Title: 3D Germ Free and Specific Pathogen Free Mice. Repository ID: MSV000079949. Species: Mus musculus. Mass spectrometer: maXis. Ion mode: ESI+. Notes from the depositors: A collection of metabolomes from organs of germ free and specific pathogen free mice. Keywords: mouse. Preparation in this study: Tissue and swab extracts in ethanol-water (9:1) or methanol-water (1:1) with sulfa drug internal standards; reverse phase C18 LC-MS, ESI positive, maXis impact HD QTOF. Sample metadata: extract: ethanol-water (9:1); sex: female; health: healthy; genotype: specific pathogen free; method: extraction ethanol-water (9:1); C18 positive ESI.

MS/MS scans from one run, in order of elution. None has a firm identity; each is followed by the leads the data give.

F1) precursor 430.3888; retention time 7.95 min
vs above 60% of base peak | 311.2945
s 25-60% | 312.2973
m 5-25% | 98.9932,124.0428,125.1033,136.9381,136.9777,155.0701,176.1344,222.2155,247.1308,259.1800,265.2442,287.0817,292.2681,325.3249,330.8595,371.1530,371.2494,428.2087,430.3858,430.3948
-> Ion formula probably C25H52NO4+. Some main peaks are unassigned, so the spectrum may be mixed.

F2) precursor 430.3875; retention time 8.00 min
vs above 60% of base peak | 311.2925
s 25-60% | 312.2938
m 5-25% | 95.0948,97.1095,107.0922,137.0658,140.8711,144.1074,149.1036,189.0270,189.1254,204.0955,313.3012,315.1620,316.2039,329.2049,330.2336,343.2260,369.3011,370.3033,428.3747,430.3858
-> Ion formula probably C25H52NO4+. A better scan would help confirm this.
Assigned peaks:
430.3858: precursor
311.2925: C20H39O2+

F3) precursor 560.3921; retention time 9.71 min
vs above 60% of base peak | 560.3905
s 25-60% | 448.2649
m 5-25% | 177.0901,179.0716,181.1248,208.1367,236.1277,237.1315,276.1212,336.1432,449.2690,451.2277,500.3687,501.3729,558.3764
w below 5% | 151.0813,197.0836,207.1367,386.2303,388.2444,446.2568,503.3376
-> Ion formula probably C31H55NNaO6+. A better scan would help confirm this.
Assigned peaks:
560.3905: precursor
500.3687: C29H51NNaO4+
448.2649: C23H39NNaO6+
388.2444: C21H35NNaO4+
386.2303: C21H33NNaO4+
336.1432: C15H23NNaO6+
276.1212: C13H19NNaO4+
236.1277: C13H18NO3+
197.0836: C13H11NO+•
177.0901: C11H13O2+

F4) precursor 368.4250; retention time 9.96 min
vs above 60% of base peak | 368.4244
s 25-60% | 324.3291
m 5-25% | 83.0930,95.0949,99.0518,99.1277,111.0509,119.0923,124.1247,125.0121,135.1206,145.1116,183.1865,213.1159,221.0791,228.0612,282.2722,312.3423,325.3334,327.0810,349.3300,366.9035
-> Ion formula probably C25H54N+. A better scan would help confirm this.

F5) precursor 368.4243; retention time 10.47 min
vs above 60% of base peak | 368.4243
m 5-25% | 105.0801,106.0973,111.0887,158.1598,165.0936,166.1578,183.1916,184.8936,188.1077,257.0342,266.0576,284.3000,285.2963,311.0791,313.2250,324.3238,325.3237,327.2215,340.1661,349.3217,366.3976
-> Ion formula probably C25H54N+. A better scan would help confirm this.

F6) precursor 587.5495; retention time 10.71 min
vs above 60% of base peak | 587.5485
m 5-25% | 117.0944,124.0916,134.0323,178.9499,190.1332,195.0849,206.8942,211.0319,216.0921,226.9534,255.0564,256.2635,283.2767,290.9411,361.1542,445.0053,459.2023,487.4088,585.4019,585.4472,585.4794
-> Ion formula probably C36H72N2NaO2+. Another ion of the same compound would help confirm this. Some main peaks are unassigned, so the spectrum may be mixed.

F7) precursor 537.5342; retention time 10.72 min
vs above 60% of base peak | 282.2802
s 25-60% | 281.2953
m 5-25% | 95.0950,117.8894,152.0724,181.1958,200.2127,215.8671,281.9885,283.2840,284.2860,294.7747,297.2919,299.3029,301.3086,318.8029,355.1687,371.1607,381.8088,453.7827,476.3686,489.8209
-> Ion formula probably C34H69N2O2+. Likely class: Fatty Acyls.
Chance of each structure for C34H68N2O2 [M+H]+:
N-[2-(hexadecanoylamino)ethyl]hexadecanamide, CCCCCCCCCCCCCCCC(=O)NCCNC(=O)CCCCCCCCCCCCCCC (21%)
2-hexyl-N-[2-(2-hexyldecanoylamino)ethyl]decanamide, CCCCCCCCC(CCCCCC)C(=O)NCCNC(=O)C(CCCCCC)CCCCCCCC (3%)
not listed (76%)
Assigned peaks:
301.3086: C19H41O2+
297.2919: C18H37N2O+
282.2802: C18H36NO+
281.2953: C18H37N2+
181.1958: C13H25+

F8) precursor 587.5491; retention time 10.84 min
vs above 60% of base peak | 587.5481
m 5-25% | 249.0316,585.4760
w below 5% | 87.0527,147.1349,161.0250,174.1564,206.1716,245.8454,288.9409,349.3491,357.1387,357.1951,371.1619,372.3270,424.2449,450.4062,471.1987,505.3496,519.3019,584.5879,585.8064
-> Ion formula probably C36H72N2NaO2+. Another ion of the same compound would help confirm this.
